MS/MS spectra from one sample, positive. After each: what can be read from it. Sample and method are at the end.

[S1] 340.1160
(128.949, 1%);(149.063, 2%);(179.005, 1%);(236.067, 1%);(237.069, 1%);(247.859, 1%)
(254.078, 2%);(256.070, 1%);(261.072, 1%);(267.109, 1%);(271.939, 2%);(281.061, 1%)
(281.114, 1%) (C18H17O3+ (loss of CHNO2));(282.075, 2%) (C16H12NO4+ (loss of C3H6O));(282.954, 1%);(284.051, 3%);(290.044, 1%);(291.082, 2%)
(292.037, 1%);(293.120, 1%);(295.048, 1%);(296.083, 1%);(297.091, 1%);(307.075, 1%)
(308.090, 3%) (C18H14NO4+ (loss of CH4O));(309.086, 2%);(309.933, 1%);(310.069, 18%) (C17H12NO5+ (loss of C2H6));(311.073, 3%);(320.055, 1%)
(323.935, 1%);(324.094, 3%);(325.088, 4%);(326.090, 1%);(338.103, 4%);(340.116, 100%) (C19H18NO5+ (precursor))
ID: Best ion formula, uncertain: C19H18NO5+. This scan alone may not settle the call. tR 6.0 min.

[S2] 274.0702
(137.984, 1%);(149.061, 1%) (C9H9O2+);(171.957, 1%);(174.984, 1%);(182.961, 1%);(186.058, 1%)
(186.999, 1%);(202.038, 1%);(203.056, 3%);(204.070, 1%);(210.060, 1%);(210.194, 1%)
(213.031, 1%);(214.063, 1%);(227.089, 1%);(228.063, 1%) (C13H10NO3+ (loss of CH2O2));(229.923, 1%);(230.047, 4%)
(231.051, 13%);(232.056, 2%);(245.026, 2%);(246.078, 1%);(249.064, 1%);(251.020, 1%)
(251.074, 1%);(253.951, 1%);(256.070, 1%);(258.978, 1%);(259.040, 3%);(260.054, 1%) (C13H10NO5+ (loss of CH2))
(260.087, 1%);(266.051, 1%);(269.944, 1%);(271.036, 1%);(272.051, 1%);(274.071, 100%) (C14H12NO5+ (precursor))
ID: Likely formula C14H11NO5 ([M+H]+, ion C14H12NO5+). This scan alone may not settle the call. tR 3.5 min.

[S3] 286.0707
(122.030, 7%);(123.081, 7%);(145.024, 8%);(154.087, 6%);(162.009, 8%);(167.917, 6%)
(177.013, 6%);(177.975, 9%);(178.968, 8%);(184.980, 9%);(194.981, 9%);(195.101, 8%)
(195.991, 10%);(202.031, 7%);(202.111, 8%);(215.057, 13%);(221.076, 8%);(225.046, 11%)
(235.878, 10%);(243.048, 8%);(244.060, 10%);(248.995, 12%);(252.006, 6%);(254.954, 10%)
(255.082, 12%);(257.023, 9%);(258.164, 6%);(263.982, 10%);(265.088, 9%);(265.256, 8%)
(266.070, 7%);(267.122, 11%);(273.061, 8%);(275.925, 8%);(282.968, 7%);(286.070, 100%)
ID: Best ion formula, uncertain: C15H12NO5+. Possibly formed in the source. tR 5.0 min.

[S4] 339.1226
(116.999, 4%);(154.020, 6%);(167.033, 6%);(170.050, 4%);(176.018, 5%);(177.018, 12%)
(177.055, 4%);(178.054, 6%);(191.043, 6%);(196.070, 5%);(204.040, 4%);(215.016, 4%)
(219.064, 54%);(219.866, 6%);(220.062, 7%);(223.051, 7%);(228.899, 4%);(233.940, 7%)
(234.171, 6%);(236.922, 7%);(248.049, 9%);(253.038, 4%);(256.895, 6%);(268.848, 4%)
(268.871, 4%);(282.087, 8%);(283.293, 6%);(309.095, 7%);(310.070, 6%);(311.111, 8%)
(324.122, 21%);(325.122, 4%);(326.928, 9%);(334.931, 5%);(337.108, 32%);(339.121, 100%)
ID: Best ion formula, uncertain: C20H19O5+. tR 6.8 min.

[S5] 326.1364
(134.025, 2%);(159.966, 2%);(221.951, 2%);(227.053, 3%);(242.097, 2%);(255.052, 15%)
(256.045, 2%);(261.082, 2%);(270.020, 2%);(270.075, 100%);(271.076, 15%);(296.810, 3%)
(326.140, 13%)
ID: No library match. Candidate ion formulas, none certain: C19H20NO4+ 0.21. Neutral losses: C4H8 to 270.075. tR 6.2 min.

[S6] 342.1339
(139.006, 4%);(140.984, 5%);(150.045, 4%);(156.992, 4%);(159.007, 4%);(159.059, 5%)
(199.099, 4%);(200.028, 3%);(202.051, 5%);(203.992, 4%);(205.122, 7%) (C13H17O2+);(211.029, 4%)
(230.082, 4%) (C13H12NO3+);(236.930, 7%);(240.062, 4%);(243.051, 5%);(244.059, 5%) (C13H10NO4+ (loss of C6H10O));(247.062, 3%)
(250.012, 3%);(256.048, 5%);(258.076, 13%) (C14H12NO4+ (loss of C5H8O));(259.051, 4%);(262.887, 5%);(269.052, 4%)
(275.189, 4%);(284.055, 6%) (C15H10NO5+ (loss of C4H10));(286.069, 35%) (C15H12NO5+ (loss of C4H8));(287.070, 5%);(300.027, 5%);(306.918, 4%)
(310.123, 4%);(311.114, 7%);(312.815, 5%);(328.112, 3%);(337.097, 6%);(342.136, 100%) (C19H20NO5+ (precursor))
ID: Best ion formula, uncertain: C19H20NO5+. tR 5.1 min.

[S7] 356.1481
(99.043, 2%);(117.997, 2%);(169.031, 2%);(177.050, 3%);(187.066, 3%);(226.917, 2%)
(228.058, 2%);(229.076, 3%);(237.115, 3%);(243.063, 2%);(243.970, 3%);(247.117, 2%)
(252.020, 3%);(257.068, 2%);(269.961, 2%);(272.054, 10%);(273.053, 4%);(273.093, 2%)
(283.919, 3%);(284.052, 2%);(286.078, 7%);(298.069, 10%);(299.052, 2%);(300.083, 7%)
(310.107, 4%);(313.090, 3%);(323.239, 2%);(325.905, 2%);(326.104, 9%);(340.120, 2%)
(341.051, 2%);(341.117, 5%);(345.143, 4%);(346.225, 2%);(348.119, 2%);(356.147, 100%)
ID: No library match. No confident formula. Neutral losses: C2H6O to 310.107, C4H8 to 300.083. tR 6.6 min.

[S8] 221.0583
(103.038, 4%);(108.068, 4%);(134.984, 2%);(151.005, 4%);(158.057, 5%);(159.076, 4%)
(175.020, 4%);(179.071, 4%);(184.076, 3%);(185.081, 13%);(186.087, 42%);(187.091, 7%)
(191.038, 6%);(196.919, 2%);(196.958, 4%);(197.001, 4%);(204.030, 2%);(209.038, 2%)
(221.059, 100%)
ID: The ion is C10H10ClN4+. This scan alone may not settle the call. tR 0.3 min.

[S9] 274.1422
(144.082, 7%) (C10H10N+);(147.026, 3%);(149.056, 2%);(155.970, 2%);(156.982, 2%);(166.959, 2%)
(172.077, 17%);(180.082, 3%);(182.987, 2%);(188.921, 2%);(196.088, 3%);(198.976, 3%)
(202.085, 38%) (C12H12NO2+ (loss of C4H8O));(203.090, 5%);(210.085, 2%);(211.067, 4%);(214.896, 2%);(215.113, 3%)
(217.132, 3%);(222.906, 2%);(223.171, 2%);(224.105, 7%) (C15H14NO+ (loss of CH6O2));(226.083, 7%);(227.072, 2%)
(232.960, 4%);(234.961, 3%);(235.000, 2%);(238.974, 2%);(241.107, 5%);(254.045, 3%)
(256.068, 3%);(256.133, 29%) (C16H18NO2+ (loss of H2O));(257.136, 5%);(259.054, 2%);(264.032, 3%);(274.142, 100%) (C16H20NO3+ (precursor))
ID: Best ion formula, uncertain: C16H20NO3+. This scan alone may not settle the call. tR 1.9 min.
Structure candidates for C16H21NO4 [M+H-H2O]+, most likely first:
  Edulinine, COc1c(CC(O)C(C)(C)O)c(=O)n(C)c2ccccc12, p=0.16
  something else, p=0.84

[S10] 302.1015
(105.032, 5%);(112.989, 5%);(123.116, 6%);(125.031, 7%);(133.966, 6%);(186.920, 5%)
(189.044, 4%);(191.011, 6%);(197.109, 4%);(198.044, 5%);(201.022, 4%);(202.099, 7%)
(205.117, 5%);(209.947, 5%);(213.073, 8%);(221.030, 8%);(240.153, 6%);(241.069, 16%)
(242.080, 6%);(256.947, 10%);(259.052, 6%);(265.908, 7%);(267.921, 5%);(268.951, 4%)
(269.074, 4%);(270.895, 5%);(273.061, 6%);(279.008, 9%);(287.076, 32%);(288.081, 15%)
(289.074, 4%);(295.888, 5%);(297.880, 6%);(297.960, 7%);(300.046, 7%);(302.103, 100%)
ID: The ion is C16H16NO5+. This scan alone may not settle the call. tR 4.4 min.

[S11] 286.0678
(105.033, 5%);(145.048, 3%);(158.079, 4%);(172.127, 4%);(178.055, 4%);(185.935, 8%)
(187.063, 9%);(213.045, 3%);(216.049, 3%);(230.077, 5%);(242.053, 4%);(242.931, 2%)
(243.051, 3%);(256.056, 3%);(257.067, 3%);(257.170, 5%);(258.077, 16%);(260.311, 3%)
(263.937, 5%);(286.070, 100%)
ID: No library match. No confident formula. Neutral losses: CH2O to 256.056, C2H8NO4P to 145.048. tR 4.9 min.

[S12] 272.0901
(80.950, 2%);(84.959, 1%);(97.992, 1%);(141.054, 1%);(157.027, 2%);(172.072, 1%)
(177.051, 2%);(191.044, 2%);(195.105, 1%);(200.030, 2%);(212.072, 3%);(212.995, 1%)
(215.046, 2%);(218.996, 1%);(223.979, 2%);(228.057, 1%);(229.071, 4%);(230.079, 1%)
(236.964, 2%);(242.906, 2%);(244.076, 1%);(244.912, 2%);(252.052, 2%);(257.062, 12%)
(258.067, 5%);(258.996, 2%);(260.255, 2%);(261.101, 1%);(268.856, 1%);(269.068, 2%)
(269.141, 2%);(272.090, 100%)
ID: Best ion formula, uncertain: C15H14NO4+. This scan alone may not settle the call. tR 5.0 min.

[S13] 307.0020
(96.051, 9%);(105.032, 8%) (C7H5O+);(108.044, 15%) (C6H6NO+);(113.967, 8%);(140.016, 7%) (C6H6NOS+);(156.011, 100%) (C6H6NO2S+)
(160.986, 9%);(162.884, 8%);(173.005, 7%);(177.053, 9%);(178.034, 10%);(190.007, 14%)
(192.068, 8%);(203.114, 13%);(213.944, 7%) (C4H2ClN3NaO2S+ (loss of C6H7N));(219.918, 13%);(223.053, 9%);(226.980, 10%)
(228.034, 8%);(231.929, 11%);(254.010, 9%);(268.881, 10%);(278.101, 12%);(283.101, 7%)
(285.022, 39%);(286.012, 7%);(287.019, 14%);(288.021, 7%);(289.016, 8%);(292.920, 9%)
(296.786, 13%);(303.006, 7%);(307.000, 66%) (C10H9ClN4NaO2S+ (precursor))
ID: Tentatively Sulfachloropyridazine, Nc1ccc(S(=O)(=O)Nc2ccc(Cl)nn2)cc1 (C10H9ClN4O2S, [M+Na]+). Likely class: Benzene and substituted derivatives. Another ion of the same compound would help confirm this. tR 2.3 min.

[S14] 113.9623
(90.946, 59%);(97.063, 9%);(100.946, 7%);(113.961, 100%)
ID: Likely iron adduct ion: FeC2H4NO+. This scan alone may not settle the call. tR 2.0 min.

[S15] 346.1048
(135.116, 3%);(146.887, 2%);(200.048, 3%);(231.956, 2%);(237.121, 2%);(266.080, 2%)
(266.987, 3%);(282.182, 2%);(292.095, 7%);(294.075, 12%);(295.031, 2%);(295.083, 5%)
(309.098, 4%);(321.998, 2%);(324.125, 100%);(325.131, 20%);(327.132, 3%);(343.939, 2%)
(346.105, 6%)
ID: Best ion formula, uncertain: C19H17NNaO4+. Another ion of the same compound would help confirm this. Much of the strong signal is not assigned to this ion. tR 6.7 min.

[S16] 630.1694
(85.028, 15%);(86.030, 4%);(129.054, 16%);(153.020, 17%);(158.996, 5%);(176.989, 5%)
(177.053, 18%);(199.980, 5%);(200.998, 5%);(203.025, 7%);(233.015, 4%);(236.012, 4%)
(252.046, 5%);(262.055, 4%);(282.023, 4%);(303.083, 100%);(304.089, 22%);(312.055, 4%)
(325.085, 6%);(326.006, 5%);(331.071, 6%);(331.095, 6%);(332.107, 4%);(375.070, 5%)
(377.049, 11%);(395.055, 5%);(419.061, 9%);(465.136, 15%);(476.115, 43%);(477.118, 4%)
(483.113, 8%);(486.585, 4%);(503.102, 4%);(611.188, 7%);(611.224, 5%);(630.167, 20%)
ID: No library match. Candidate ion formulas, none certain: C26H32NO17+ 0.14. tR 2.8 min.

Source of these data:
Organism: Citrus sinensis
Instrument: maXis 4G
Study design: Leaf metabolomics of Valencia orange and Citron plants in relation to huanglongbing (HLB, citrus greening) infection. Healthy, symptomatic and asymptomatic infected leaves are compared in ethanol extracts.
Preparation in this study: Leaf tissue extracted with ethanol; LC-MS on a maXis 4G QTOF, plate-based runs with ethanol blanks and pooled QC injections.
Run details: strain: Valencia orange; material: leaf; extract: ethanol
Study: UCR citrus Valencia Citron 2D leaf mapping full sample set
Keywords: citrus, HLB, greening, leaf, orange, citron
